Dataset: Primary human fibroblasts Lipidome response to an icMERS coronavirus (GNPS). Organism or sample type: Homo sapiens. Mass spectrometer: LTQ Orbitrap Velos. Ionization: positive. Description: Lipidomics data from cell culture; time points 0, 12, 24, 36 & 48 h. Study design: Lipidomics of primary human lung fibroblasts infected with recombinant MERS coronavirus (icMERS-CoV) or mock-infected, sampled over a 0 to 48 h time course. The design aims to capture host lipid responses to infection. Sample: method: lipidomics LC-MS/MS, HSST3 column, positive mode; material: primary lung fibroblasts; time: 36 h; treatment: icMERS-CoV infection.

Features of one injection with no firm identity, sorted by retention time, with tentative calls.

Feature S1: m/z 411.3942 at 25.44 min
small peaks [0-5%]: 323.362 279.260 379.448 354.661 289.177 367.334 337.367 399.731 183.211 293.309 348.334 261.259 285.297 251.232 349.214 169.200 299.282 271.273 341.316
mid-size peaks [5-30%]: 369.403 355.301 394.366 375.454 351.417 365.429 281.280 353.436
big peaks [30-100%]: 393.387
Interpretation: Ion formula probably C25H51N2O2+.

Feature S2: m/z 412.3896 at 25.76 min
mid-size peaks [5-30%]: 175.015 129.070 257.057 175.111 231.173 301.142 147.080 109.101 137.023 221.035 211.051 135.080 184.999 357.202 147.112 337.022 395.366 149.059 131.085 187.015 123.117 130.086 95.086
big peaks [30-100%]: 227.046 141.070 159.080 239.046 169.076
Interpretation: By mass alone: 141.070 C11H9+, 131.085 C10H11+, 129.070 C10H9+, 123.117 C9H15+, 109.101 C8H13+, 95.086 C7H11+. Formula: undetermined. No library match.

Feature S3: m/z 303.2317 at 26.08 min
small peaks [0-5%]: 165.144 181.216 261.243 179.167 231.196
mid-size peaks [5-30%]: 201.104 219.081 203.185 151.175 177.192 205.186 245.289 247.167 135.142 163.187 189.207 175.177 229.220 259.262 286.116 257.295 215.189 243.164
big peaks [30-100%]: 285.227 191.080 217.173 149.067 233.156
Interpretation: Ion formula probably C20H31O2+. Some main peaks are unassigned, so the spectrum may be mixed.

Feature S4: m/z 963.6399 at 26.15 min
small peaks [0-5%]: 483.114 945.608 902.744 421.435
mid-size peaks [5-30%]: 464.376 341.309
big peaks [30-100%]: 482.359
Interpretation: A weak lead: LPE 18:0, C23H48NO7P, [2M+H]+. Another ion of the same compound would help confirm this. Estimated probability 0.55.

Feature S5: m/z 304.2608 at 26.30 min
small peaks [0-5%]: 212.235 [C14H30N+] 193.120 165.088 149.096 [C10H13O+] 109.101 [C8H13+] 167.086 236.220 181.011 140.848 133.987
mid-size peaks [5-30%]: 135.080 [C9H11O+] 151.075 105.033 [C7H5O+] 175.111 [C12H15O+] 161.096 [C11H13O+] 91.054 [C7H7+] 217.160
big peaks [30-100%]: 304.262 [C20H34NO+ precursor]
Interpretation: Ion formula probably C20H34NO+. Estimated probability 0.72.

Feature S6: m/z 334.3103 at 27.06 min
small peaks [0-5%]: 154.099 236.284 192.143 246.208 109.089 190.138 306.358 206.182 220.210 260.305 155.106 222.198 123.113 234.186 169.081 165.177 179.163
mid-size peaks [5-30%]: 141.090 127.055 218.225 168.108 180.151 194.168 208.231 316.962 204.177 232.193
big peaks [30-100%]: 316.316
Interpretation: Ion formula C22H40NO+; adduct and structure open. A better scan would help confirm this. Some main peaks are unassigned, so the spectrum may be mixed.

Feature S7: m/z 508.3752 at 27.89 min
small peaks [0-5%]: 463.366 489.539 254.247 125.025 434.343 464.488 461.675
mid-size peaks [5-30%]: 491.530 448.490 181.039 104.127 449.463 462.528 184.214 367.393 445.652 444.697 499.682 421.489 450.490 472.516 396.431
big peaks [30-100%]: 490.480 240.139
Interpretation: Ion formula probably C26H55NO6P+.

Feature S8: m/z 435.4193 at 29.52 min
small peaks [0-5%]: 125.096 [C8H13O+] 99.080 [C6H11O+]
mid-size peaks [5-30%]: 97.101 [C7H13+] 111.116 [C8H15+] 121.101 [C9H13+] 417.382 149.059 149.132 [C11H17+] 135.116 [C10H15+] 165.163 [C12H21+] 137.095 [C9H13O+] 163.148 [C12H19+] 127.111 [C8H15O+] 378.346 107.085 [C8H11+] 123.080 [C8H11O+] 135.080 [C9H11O+] 210.949 125.132 [C9H17+] 191.179 [C14H23+] 177.163 [C13H21+] 139.111 [C9H15O+]
big peaks [30-100%]: 98.984 109.101 [C8H13+] 123.116 [C9H15+] 95.085 [C7H11+] 151.147 [C11H19+] 137.132 [C10H17+]
Interpretation: Ion formula probably C29H55O2+. A better scan would help confirm this. Estimated probability 0.77.
